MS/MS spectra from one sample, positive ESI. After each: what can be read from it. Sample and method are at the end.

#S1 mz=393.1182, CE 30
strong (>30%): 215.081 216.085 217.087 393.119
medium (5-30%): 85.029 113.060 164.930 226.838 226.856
Precursor loses C6H8O6 to 217.087. Fragments with one fitting formula: 113.060 C6H9O2+, 85.029 C4H5O2+.

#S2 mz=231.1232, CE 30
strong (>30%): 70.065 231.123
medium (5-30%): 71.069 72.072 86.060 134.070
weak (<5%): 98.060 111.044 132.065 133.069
Fragments with one fitting formula: 86.060 C4H8NO+, 70.065 C4H8N+.

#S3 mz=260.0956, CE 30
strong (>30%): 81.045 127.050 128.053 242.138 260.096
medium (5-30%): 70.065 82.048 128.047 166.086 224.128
Ion formula probably C10H15N2O6+. What was isolated is the M+1 isotope of that ion.

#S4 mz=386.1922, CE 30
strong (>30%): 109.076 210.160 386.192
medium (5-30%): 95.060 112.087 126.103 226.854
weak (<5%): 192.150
Precursor loses C6H8O6 to 210.160. Candidate ion formulas, none certain: C17H28N3O7+ 0.69. If right, neutral C17H27N3O7, [M+H]+. If C17H28N3O7+: assigned ions: 210.160 C11H20N3O+, 192.150 C11H18N3+, 126.103 C6H12N3+, 112.087 C5H10N3+, 109.076 C6H9N2+, 95.060 C5H7N2+.

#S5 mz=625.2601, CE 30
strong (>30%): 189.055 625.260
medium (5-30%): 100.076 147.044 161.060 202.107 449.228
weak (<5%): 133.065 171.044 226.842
Precursor loses C6H8O6 to 449.228. Fragments with one fitting formula: 100.076 C5H10NO+. Candidate ion formulas, none certain: C29H41N2O13+ 0.41.

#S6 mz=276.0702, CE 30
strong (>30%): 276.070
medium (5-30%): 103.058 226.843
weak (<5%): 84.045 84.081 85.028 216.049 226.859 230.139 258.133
The ion is C9H11N5NaO4+. Another ion of the same compound would help confirm this.

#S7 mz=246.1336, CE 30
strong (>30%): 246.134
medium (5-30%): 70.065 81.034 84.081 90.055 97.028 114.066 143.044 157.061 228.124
Precursor loses H2O to 228.124, C6H10O5 to 84.081. Fragments with one fitting formula: 114.066 C4H8N3O+, 97.028 C5H5O2+, 90.055 C3H8NO2+, 84.081 C5H10N+, 81.034 C5H5O+, 70.065 C4H8N+.

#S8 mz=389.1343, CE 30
strong (>30%): 213.102 [C13H13N2O+] 389.134 [C19H21N2O7+ precursor]
weak (<5%): 198.079 226.846 325.195
Ion formula probably C19H21N2O7+.

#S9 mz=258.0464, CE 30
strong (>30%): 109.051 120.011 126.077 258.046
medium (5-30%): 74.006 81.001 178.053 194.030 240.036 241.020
Precursor loses H2O to 240.036.

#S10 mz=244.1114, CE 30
strong (>30%): 141.048 [C6H9N2S+] 200.121 [C9H18N3S+ loss of CO2]
medium (5-30%): 60.081 [C3H10N+ protonated trimethylamine] 126.025 [C5H6N2S+•] 244.111 [C10H18N3O2S+ precursor]
weak (<5%): 68.050 157.043 226.843 226.849 226.853
[M+H]+ of C10H17N3O2S, probably S-methyl-ergothioneine, CSc1ncc(CC(C(=O)[O-])[N+](C)(C)C)[nH]1. Class: Carboxylic acids and derivatives.
Chance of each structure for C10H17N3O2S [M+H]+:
- 0.81 S-methyl-ergothioneine, CSc1ncc(CC(C(=O)[O-])[N+](C)(C)C)[nH]1
- 0.19 something else

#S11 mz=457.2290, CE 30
strong (>30%): 70.065 [C4H8N+] 226.844 226.849 229.118 [C10H17N2O4+]
medium (5-30%): 132.065 [C5H10NO3+]
Ion formula probably C20H33N4O8+.

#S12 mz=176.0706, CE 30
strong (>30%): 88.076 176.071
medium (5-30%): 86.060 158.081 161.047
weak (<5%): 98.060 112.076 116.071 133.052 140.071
Likely formula C10H9NO2 ([M+H]+, ion C10H10NO2+).

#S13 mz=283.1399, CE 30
strong (>30%): 86.060 [C4H8NO+] 100.076 [C5H10NO+] 110.071 [C5H8N3+] 156.077 [C6H10N3O2+] 283.140 [C12H19N4O4+ precursor]
medium (5-30%): 101.079 124.087 [C6H10N3+] 167.101 170.092 [C7H12N3O2+] 265.185
[M+H]+ of C12H18N4O4; a weak lead is CC(=O)NCCCC(=O)NC(Cc1cnc[nH]1)C(=O)O or something close to it. Class: Carboxylic acids and derivatives.
Chance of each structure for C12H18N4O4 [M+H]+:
- 0.41 CC(=O)NCCCC(=O)NC(Cc1cnc[nH]1)C(=O)O
- 0.59 something else

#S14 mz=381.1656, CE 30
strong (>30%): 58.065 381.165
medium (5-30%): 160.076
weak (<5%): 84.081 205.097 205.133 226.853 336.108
Candidate ion formulas, none certain: C18H25N2O7+ 0.73. If right, neutral C18H24N2O7, [M+H]+. If C18H25N2O7+: main product ions: 160.076 C10H10NO+, 58.065 C3H8N+.

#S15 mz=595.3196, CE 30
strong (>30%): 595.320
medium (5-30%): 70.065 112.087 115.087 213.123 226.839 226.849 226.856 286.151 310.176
Fragments with one fitting formula: 115.087 C5H11N2O+, 112.087 C5H10N3+, 70.065 C4H8N+.

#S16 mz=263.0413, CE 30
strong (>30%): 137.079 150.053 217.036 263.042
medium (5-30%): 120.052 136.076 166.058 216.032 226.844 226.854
The ion is C9H12NO6S+. What was isolated is the M+1 isotope of that ion.

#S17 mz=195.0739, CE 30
strong (>30%): 195.074 [C7H12N2NaO3+ precursor]
medium (5-30%): 45.033 [C2H5O+] 86.060 [C4H8NO+] 89.060 [C4H9O2+] 98.021 [C2H5NNaO2+ loss of C5H7NO] 122.071 133.086 167.093
weak (<5%): 110.071 178.086
[M+Na]+ of C7H12N2O3; probably Glycyl-L-proline, NCC(=O)N1CCCC1C(=O)O or a near isomer. Class: Carboxylic acids and derivatives. Another ion of the same compound would help confirm this.

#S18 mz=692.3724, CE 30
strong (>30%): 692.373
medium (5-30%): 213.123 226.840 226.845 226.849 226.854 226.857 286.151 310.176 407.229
Unknown.

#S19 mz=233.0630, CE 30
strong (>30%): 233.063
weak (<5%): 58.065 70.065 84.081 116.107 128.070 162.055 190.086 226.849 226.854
Fragments with one fitting formula: 128.070 C6H10NO2+, 70.065 C4H8N+, 58.065 C3H8N+.

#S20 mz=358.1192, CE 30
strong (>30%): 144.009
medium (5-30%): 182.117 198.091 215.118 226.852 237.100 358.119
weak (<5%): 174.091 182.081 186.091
Candidate ion formulas, none certain: C18H17FN3O4+ 0.70; C16H19F3N3OS+ 0.25. If right, neutral C18H16FN3O4, [M+H]+. If C18H17FN3O4+: fragment formulas: 215.118 C13H15N2O+, 198.091 C13H12NO+, 182.081 C9H12NO3+, 174.091 C11H12NO+.

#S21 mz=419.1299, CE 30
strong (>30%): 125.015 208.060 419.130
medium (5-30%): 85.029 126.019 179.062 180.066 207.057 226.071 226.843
The ion is C18H25ClNO8+. Class: Organooxygen compounds. What was isolated is the M+1 isotope of that ion.

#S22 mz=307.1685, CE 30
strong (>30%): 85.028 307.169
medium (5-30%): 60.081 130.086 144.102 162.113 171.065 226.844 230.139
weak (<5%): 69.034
Candidate ion formulas, none certain: C13H27N2O4S+ 0.82. If right, neutral C13H26N2O4S, [M+H]+. If C13H27N2O4S+: fragments: 230.139 C11H20NO4+, 171.065 C8H11O4+, 162.113 C7H16NO3+, 144.102 C7H14NO2+, 130.086 C6H12NO2+, 85.028 C4H5O2+, 69.034 C4H5O+, 60.081 C3H10N+.

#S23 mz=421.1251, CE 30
strong (>30%): 127.012 210.057 [C10H12NO2S+] 421.127 [C20H25N2O4S2+ precursor]
medium (5-30%): 85.029 [C4H5O2+] 128.016 [C5H6NOS+] 140.992 182.063 [C9H12NOS+] 209.054 227.065 228.068
Tentatively CC(O)CNC(=O)c1ccccc1SSc1ccccc1C(=O)NCC(C)O (C20H24N2O4S2, [M+H]+).
Chance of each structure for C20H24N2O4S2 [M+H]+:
- 0.56 CC(O)CNC(=O)c1ccccc1SSc1ccccc1C(=O)NCC(C)O
- 0.44 something else

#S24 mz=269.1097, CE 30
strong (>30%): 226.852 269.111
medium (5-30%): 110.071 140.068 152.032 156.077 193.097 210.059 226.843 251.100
Ion formula probably C10H18N2NaO5+. Another ion of the same compound would help confirm this.

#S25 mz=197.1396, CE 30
strong (>30%): 81.045 [C4H5N2+] 122.071 [C6H8N3+ loss of C3H9NO] 197.140 [C9H17N4O+ precursor]
medium (5-30%): 76.076 [C3H10NO+] 110.071 [C5H8N3+ loss of C4H9NO] 124.087 [C6H10N3+ loss of C3H7NO]
weak (<5%): 58.065 [C3H8N+] 95.049 [C6H7O+] 123.044 151.039
Likely formula C9H16N4O ([M+H]+, ion C9H17N4O+).
Chance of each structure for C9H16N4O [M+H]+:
- 0.13 Cc1ncc(CN(C)CCO)c(N)n1 (in silico)
- 0.87 something else

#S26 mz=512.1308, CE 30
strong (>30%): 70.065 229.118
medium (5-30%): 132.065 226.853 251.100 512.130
Fragments with one fitting formula: 132.065 C5H10NO3+, 70.065 C4H8N+.

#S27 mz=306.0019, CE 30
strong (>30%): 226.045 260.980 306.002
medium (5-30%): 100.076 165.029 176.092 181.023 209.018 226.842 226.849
Precursor loses CH3NO to 260.980, SO3 to 226.045. Fragments with one fitting formula: 100.076 C5H10NO+.

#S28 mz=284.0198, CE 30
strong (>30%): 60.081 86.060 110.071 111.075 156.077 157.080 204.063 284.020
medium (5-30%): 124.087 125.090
The ion is C9H11NNaO6S+. Another ion of the same compound would help confirm this.

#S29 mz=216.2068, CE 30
strong (>30%): 136.076 216.207 [C11H26N3O+ precursor]
medium (5-30%): 72.081 [C4H10N+] 84.081 [C5H10N+] 91.054 [C7H7+] 100.076 [C5H10NO+] 112.112 [C7H14N+] 119.049 142.123 [C8H16NO+ loss of C3H10N2] 199.180 [C11H23N2O+ loss of NH3]
Likely formula C11H25N3O ([M+H]+, ion C11H26N3O+). Class: Carboximidic acids and derivatives.

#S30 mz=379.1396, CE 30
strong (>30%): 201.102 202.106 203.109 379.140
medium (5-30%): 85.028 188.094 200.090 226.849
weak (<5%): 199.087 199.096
Precursor loses C6H8O6 to 203.109. Fragments with one fitting formula: 85.028 C4H5O2+.

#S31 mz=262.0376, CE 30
strong (>30%): 136.076 [C8H10NO+ tyrosine immonium] 216.032 [C8H10NO4S+ loss of CH2O2] 262.038 [C9H12NO6S+ precursor]
medium (5-30%): 91.054 [C7H7+ benzyl/tropylium] 119.049 [C8H7O+] 123.044 [C7H7O2+] 165.055 [C9H9O3+ loss of H3NO3S] 182.081 [C9H12NO3+ from *Oc1ccc(CC(N)C(=O)O)cc1] 216.143
weak (<5%): 147.044
[M+H]+ of C9H11NO6S, probably tyrosine O-sulfate, NC(Cc1ccc(OS(=O)(=O)O)cc1)C(=O)O. Class: Carboxylic acids and derivatives.
Chance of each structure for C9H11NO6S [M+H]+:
- 0.77 tyrosine O-sulfate, NC(Cc1ccc(OS(=O)(=O)O)cc1)C(=O)O
- 0.23 something else

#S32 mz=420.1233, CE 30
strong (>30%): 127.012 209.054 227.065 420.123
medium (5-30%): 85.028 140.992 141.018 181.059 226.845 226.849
Ion formula probably C18H25ClNO8+. What was isolated is the M+2 isotope of that ion.

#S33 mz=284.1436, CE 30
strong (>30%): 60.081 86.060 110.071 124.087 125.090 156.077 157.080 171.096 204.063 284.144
Likely formula C12H18N4O4 ([M+H]+, ion C12H19N4O4+). What was isolated is the M+1 isotope of that ion.

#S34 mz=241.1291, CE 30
strong (>30%): 128.070 [C6H10NO2+] 196.095 [C8H12N4O2+•] 226.066 241.130 [C10H17N4O3+ precursor]
medium (5-30%): 74.071 84.081 [C5H10N+] 124.076 [C7H10NO+] 148.087 [C8H10N3+ loss of C2H7NO3] 211.042 226.855
The ion is C10H17N4O3+. Class: Peptidomimetics. A better scan would help confirm this.
